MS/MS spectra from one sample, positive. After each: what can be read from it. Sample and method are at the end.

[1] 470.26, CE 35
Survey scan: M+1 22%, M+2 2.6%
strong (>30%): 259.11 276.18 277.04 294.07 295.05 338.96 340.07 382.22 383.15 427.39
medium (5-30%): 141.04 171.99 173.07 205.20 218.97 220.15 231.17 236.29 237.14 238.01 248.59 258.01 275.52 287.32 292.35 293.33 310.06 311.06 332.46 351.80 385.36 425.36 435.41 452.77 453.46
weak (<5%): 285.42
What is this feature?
Best ion formula, uncertain: C21H36N5O7+. The call may need more than this one scan. It comes off at 29.1 min.

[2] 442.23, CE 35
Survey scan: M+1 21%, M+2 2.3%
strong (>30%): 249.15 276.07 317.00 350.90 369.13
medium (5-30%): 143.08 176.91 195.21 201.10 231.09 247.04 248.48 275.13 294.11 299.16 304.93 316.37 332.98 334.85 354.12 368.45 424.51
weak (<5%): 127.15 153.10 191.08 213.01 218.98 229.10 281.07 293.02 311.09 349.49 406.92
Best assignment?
Best ion formula, uncertain: C19H32N5O7+. The call may need more than this one scan. It comes off at 29.1 min.

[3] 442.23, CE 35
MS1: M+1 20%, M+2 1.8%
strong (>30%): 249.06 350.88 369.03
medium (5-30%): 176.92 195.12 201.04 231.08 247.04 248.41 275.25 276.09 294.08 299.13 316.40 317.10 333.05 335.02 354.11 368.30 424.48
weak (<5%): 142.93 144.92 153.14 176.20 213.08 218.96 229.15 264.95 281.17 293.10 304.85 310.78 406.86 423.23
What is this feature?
Best ion formula, uncertain: C19H32N5O7+. The call may need more than this one scan. It comes off at 29.1 min.

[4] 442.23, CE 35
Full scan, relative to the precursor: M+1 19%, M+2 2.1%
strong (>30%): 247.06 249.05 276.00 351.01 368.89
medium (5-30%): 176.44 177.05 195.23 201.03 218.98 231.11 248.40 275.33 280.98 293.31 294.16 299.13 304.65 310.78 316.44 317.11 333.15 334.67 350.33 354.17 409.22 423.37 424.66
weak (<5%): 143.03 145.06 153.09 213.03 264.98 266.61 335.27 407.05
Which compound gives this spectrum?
Best ion formula, uncertain: C19H32N5O7+. The call may need more than this one scan. It comes off at 29.1 min.

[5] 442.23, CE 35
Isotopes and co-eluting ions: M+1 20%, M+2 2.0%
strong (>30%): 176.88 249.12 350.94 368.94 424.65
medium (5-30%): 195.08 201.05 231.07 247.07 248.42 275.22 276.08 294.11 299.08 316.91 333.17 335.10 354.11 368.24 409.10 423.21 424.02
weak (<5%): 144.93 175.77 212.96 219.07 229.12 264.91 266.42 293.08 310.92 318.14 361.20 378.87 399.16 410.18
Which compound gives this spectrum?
Best ion formula, uncertain: C19H32N5O7+. The call may need more than this one scan. It comes off at 29.2 min.

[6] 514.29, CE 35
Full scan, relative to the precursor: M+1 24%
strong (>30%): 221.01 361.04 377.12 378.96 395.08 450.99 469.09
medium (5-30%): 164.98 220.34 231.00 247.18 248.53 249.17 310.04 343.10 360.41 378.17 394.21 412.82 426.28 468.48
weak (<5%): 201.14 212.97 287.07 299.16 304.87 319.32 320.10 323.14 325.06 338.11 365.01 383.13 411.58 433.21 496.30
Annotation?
Best ion formula, uncertain: C23H40N5O8+. The call may need more than this one scan. It comes off at 29.2 min.

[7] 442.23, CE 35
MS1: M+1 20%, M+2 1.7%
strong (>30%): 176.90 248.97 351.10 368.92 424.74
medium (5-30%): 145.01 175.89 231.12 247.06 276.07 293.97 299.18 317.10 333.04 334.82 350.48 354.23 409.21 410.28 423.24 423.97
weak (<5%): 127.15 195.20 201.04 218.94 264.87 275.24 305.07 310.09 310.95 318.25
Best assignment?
Best ion formula, uncertain: C19H32N5O7+. The call may need more than this one scan. It comes off at 29.2 min.

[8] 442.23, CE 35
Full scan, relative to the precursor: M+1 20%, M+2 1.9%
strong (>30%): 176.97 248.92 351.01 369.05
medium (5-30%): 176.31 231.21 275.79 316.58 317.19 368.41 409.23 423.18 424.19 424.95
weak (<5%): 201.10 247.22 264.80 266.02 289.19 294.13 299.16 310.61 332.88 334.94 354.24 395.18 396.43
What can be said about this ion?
Best ion formula, uncertain: C19H32N5O7+. The call may need more than this one scan. It comes off at 29.4 min.

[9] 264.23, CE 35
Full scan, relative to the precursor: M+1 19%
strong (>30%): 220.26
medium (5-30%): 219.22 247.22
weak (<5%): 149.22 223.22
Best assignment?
Best ion formula, uncertain: C17H30NO+. The call may need more than this one scan. It comes off at 29.5 min.

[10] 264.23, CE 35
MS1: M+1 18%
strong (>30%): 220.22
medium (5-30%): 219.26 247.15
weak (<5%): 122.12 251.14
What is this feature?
Best ion formula, uncertain: C17H30NO+. The call may need more than this one scan. It comes off at 29.5 min.

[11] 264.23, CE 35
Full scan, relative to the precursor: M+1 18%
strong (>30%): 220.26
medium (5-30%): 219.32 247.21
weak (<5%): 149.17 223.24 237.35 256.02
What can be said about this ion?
Best ion formula, uncertain: C17H30NO+. The call may need more than this one scan. It comes off at 29.5 min.

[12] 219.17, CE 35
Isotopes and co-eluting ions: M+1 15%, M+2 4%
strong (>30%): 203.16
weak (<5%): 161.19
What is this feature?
Best ion formula, uncertain: C15H23O+. The call may need more than this one scan. It comes off at 29.5 min.

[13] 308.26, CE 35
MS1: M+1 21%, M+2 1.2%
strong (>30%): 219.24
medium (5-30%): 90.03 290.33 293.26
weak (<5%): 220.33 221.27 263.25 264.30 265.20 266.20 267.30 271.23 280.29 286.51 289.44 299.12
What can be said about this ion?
Best ion formula, uncertain: C19H34NO2+. The call may need more than this one scan. It comes off at 29.5 min.

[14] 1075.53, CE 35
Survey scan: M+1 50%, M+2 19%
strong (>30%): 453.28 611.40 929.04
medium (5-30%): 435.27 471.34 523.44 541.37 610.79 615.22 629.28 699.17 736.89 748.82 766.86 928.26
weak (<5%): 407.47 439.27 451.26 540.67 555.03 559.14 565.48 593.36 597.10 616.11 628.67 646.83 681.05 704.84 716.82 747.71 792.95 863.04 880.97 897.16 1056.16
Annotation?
Best ion formula, uncertain: C52H83O23+. The call may need more than this one scan. It comes off at 29.7 min.

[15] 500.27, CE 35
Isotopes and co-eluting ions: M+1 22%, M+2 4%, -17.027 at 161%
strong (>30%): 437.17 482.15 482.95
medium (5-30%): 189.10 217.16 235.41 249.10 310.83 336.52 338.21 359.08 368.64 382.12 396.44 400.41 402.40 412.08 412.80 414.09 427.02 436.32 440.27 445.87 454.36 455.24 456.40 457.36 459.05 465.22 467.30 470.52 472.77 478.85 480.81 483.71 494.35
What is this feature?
Best ion formula, uncertain: C22H38N5O8+. The call may need more than this one scan. It comes off at 29.9 min.

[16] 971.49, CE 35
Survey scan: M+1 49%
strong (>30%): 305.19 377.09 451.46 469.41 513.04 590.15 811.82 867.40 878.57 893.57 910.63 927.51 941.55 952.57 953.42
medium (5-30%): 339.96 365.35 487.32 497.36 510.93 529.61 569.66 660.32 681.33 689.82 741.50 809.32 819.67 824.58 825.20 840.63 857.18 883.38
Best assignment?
Best ion formula, uncertain: C48H75O20+. The call may need more than this one scan. It comes off at 30.1 min.

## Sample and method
Listed for the study as a whole: Medicago truncatula, blank sample
Acquired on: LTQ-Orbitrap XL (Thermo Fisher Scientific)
Run details: cultivar: Jemalong A17; organism: Medicago truncatula; treatment: Unlabeled; tissue: shoot
Title: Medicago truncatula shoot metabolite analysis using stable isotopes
